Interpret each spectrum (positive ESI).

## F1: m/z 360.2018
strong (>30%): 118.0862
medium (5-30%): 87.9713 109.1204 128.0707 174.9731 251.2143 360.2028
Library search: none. Candidate ion formulas, none certain: C17H30NO7+ (59% of fragment height). Small ions: 128.0707 C6H10NO2+, 118.0862 C5H12NO2+. tR 1.1 min.

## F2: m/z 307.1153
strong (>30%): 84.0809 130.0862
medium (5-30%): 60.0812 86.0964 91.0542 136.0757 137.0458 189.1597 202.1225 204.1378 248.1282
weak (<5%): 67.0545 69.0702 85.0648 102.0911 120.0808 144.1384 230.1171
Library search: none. Candidate ion formulas, none certain: C12H15N6O4+ (74% of fragment height). Small ions: 137.0458 C5H5N4O+, 136.0757 C8H10NO+, 130.0862 C6H12NO2+, 91.0542 C7H7+, 86.0964 C5H12N+, 84.0809 C5H10N+, 60.0812 C3H10N+. Often a marker: 91.0542 (benzyl or tropylium), 86.0964 (leucine or isoleucine immonium), 84.0809 (lysine or pipecolate immonium); isomers are possible. tR 1.4 min.

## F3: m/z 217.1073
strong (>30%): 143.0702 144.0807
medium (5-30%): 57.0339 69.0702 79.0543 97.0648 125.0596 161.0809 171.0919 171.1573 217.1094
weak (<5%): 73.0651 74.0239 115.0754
Tentative composition C10H17O5+. Another ion of the same compound would help confirm this. tR 1.5 min.

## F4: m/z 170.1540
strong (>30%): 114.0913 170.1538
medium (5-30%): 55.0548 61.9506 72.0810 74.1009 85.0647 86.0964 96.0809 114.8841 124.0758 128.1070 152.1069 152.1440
Ion C10H20NO+, likely [M+H]+ of C10H19NO; structure open. tR 1.5 min.
Annotated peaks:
  55.0548 C4H7+
  72.0810 C4H10N+ (loss of C6H10O)
  85.0647 C5H9O+ (loss of C5H11N)
  86.0964 C5H12N+ (loss of C5H8O)
  96.0809 C6H10N+ (loss of C4H10O)
  114.0913 C6H12NO+ (loss of C4H8)
  128.1070 C7H14NO+ (loss of C3H6)
  152.1440 C10H18N+ (loss of H2O)
  170.1538 C10H20NO+ (precursor)

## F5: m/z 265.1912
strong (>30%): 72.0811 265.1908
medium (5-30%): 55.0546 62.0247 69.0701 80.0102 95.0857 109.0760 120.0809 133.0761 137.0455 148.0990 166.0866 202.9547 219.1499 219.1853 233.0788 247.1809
Tentative composition C15H25N2O2+. tR 1.8 min.
Annotated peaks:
  55.0546 C4H7+
  69.0701 C5H9+
  72.0811 C4H10N+
  95.0857 C7H11+
  109.0760 C6H9N2+
  120.0809 C8H10N+
  133.0761 C8H9N2+
  166.0866 C9H12NO2+ (loss of C6H13N)
  219.1499 C13H19N2O+ (loss of C2H6O)
  219.1853 C14H23N2+ (loss of CH2O2)
  247.1809 C15H23N2O+ (loss of H2O)
  265.1908 C15H25N2O2+ (precursor)

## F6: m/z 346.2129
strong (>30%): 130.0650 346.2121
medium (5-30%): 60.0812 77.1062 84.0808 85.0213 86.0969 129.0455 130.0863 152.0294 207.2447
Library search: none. Candidate ion formulas, none certain: C19H28N3O3+ (62% of fragment height). The first would be C19H27N3O3 as [M+H]+. If C19H28N3O3+: peaks explained: 130.0863 C6H12NO2+, 130.0650 C9H8N+, 129.0455 C8H5N2+, 86.0969 C5H12N+, 84.0808 C5H10N+, 60.0812 C3H10N+. tR 1.9 min.

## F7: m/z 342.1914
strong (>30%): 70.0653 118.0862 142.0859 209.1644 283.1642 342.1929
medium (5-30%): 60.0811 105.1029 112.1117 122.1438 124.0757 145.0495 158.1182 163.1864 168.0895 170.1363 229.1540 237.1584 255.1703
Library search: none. Formula: undetermined. Small ions: 145.0495 C6H9O4+, 142.0859 C7H12NO2+, 124.0757 C7H10NO+, 118.0862 C5H12NO2+, 112.1117 C7H14N+, 70.0653 C4H8N+, 60.0811 C3H10N+. Often a marker: 70.0653 (proline immonium); isomers are possible. tR 2.0 min.

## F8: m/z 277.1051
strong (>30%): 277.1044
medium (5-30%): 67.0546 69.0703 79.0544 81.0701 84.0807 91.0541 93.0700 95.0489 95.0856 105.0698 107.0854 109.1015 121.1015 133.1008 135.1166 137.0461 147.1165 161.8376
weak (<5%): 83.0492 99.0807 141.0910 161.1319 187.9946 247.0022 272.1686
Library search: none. Formula: undetermined. Small ions: 147.1165 C11H15+, 141.0910 C8H13O2+, 137.0461 C5H5N4O+, 135.1166 C10H15+, 109.1015 C8H13+, 107.0854 C8H11+, 105.0698 C8H9+, 99.0807 C6H11O+, 95.0856 C7H11+, 95.0489 C6H7O+, 93.0700 C7H9+, 91.0541 C7H7+, 84.0807 C5H10N+, 83.0492 C5H7O+, 81.0701 C6H9+, 79.0544 C6H7+, 69.0703 C5H9+, 67.0546 C5H7+. Often a marker: 91.0541 (benzyl or tropylium), 84.0807 (lysine or pipecolate immonium); isomers are possible. tR 2.1 min.

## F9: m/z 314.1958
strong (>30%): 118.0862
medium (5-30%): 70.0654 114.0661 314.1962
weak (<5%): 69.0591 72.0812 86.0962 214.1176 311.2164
Tentative composition C16H28NO5+. The call may need more than this one scan. tR 2.1 min.

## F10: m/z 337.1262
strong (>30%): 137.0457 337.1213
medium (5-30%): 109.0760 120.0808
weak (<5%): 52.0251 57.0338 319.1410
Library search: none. Formula: undetermined. Small ions: 137.0457 C5H5N4O+, 120.0808 C8H10N+, 109.0760 C6H9N2+. tR 2.1 min.

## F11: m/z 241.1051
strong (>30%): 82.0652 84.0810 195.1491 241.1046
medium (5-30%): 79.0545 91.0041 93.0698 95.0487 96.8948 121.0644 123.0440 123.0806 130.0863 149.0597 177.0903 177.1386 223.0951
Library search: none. Formula: undetermined. Small ions: 130.0863 C6H12NO2+, 123.0440 C7H7O2+, 121.0644 C8H9O+, 95.0487 C6H7O+, 93.0698 C7H9+, 84.0810 C5H10N+, 82.0652 C5H8N+, 79.0545 C6H7+. Often a marker: 84.0810 (lysine or pipecolate immonium); isomers are possible. tR 2.1 min.

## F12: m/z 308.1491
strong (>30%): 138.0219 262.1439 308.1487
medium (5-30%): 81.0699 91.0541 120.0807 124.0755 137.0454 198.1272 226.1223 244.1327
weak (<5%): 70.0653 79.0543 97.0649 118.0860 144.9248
Ion C16H22NO5+, likely [M+H]+ of C16H21NO5; structure open. Likely class: Carboxylic acids and derivatives. tR 2.2 min.
Annotated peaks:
  79.0543 C6H7+
  81.0699 C6H9+
  91.0541 C7H7+
  118.0860 C5H12NO2+
  120.0807 C8H10N+
  124.0755 C7H10NO+
  137.0454 C4H9O5+
  198.1272 C14H16N+
  226.1223 C15H16NO+ (loss of CH6O4)
  244.1327 C15H18NO2+ (loss of CH2O2 + H2O)
  262.1439 C15H20NO3+ (loss of CH2O2)
  308.1487 C16H22NO5+ (precursor)

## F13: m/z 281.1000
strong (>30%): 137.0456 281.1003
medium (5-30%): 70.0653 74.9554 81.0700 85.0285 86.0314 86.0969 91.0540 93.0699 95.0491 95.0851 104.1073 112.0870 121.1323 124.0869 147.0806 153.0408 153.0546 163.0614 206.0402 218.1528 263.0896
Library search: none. Formula: undetermined. Neutral losses: H2O to 263.0896. Small ions: 153.0546 C8H9O3+, 137.0456 C5H5N4O+, 124.0869 C6H10N3+, 112.0870 C5H10N3+, 104.1073 C5H14NO+, 95.0851 C7H11+, 95.0491 C6H7O+, 93.0699 C7H9+, 91.0540 C7H7+, 86.0969 C5H12N+, 85.0285 C4H5O2+, 81.0700 C6H9+, 70.0653 C4H8N+. Often a marker: 104.1073 (choline), 91.0540 (benzyl or tropylium), 86.0969 (leucine or isoleucine immonium); isomers are possible. tR 2.3 min.

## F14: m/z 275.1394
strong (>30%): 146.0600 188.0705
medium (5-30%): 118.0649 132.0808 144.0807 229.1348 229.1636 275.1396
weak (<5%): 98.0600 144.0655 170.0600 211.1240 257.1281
[M+H]+ of C15H18N2O3; a weak lead is 3-(1H-indol-3-yl)-2-(2-methylpropanamido)propanoic acid, CC(C)C(=O)NC(Cc1c[nH]c2ccccc12)C(=O)O or something close to it. Likely class: Indoles and derivatives. tR 2.3 min.
Annotated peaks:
  118.0649 C8H8N+
  132.0808 C9H10N+
  144.0807 C10H10N+
  146.0600 C9H8NO+
  188.0705 C11H10NO2+ (loss of C4H9NO)
  275.1396 C15H19N2O3+ (precursor)

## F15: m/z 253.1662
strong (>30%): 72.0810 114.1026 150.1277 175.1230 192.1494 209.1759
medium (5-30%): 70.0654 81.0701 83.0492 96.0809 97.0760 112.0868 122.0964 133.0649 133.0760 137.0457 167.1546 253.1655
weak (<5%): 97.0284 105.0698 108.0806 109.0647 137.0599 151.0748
Tentative composition C12H21N4O2+. tR 2.4 min.
Annotated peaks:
  70.0654 C4H8N+
  72.0810 C4H10N+
  81.0701 C6H9+
  83.0492 C5H7O+
  96.0809 C6H10N+
  97.0760 C5H9N2+
  105.0698 C8H9+
  112.0868 C5H10N3+
  114.1026 C5H12N3+
  122.0964 C8H12N+
  133.0649 C9H9O+
  133.0760 C8H9N2+
  137.0457 C5H5N4O+
  137.0599 C8H9O2+
  150.1277 C10H16N+
  151.0748 C9H11O2+
  167.1546 C10H19N2+ (loss of C2H2N2O2)
  175.1230 C11H15N2+ (loss of CH6N2O2)
  192.1494 C11H18N3+ (loss of CH3NO2)
  209.1759 C11H21N4+ (loss of CO2)
  253.1655 C12H21N4O2+ (precursor)

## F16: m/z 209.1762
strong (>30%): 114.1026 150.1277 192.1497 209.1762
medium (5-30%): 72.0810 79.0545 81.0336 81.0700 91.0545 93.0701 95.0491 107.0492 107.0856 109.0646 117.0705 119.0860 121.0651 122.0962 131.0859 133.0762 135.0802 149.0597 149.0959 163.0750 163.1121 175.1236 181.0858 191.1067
Ion C11H21N4+, likely [M+H]+ of C11H20N4; structure open. tR 2.4 min.
Annotated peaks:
  72.0810 C4H10N+
  79.0545 C6H7+
  81.0700 C6H9+
  91.0545 C7H7+
  93.0701 C7H9+
  107.0856 C8H11+
  114.1026 C5H12N3+ (loss of C6H9N)
  119.0860 C9H11+ (loss of C2H10N4)
  122.0962 C8H12N+ (loss of C3H9N3)
  150.1277 C10H16N+ (loss of CH5N3)
  192.1497 C11H18N3+ (loss of NH3)
  209.1762 C11H21N4+ (precursor)

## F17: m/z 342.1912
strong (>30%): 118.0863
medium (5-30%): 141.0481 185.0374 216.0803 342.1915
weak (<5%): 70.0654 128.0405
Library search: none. Candidate ion formulas, none certain: C17H28NO6+ (56% of fragment height). Small ions: 118.0863 C5H12NO2+. tR 2.4 min.

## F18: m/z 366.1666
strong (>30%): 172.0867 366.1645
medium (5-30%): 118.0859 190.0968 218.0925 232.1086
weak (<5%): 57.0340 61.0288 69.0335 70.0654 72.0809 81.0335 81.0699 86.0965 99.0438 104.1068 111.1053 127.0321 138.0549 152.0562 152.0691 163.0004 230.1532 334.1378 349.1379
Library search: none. Candidate ion formulas, none certain: C17H24N3O6+ (80% of fragment height). Small ions: 172.0867 C10H10N3+, 138.0549 C7H8NO2+, 118.0859 C5H12NO2+, 104.1068 C5H14NO+, 99.0438 C5H7O2+, 86.0965 C5H12N+, 81.0699 C6H9+, 81.0335 C5H5O+, 72.0809 C4H10N+, 70.0654 C4H8N+, 69.0335 C4H5O+, 57.0340 C3H5O+. tR 2.4 min.

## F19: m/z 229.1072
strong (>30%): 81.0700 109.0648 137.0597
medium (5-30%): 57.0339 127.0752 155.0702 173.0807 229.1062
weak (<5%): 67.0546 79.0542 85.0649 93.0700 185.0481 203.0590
Ion C11H17O5+, likely [M+H]+ of C11H16O5; structure open. tR 2.5 min.
Annotated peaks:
  57.0339 C3H5O+
  79.0542 C6H7+
  81.0700 C6H9+
  85.0649 C5H9O+
  93.0700 C7H9+
  109.0648 C7H9O+
  127.0752 C7H11O2+
  137.0597 C8H9O2+ (loss of C3H8O3)
  155.0702 C8H11O3+ (loss of C3H6O2)
  173.0807 C8H13O4+ (loss of C3H4O)
  229.1062 C11H17O5+ (precursor)

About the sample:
Source given for the study: environmental samples
Instrument: Q Exactive
Preparation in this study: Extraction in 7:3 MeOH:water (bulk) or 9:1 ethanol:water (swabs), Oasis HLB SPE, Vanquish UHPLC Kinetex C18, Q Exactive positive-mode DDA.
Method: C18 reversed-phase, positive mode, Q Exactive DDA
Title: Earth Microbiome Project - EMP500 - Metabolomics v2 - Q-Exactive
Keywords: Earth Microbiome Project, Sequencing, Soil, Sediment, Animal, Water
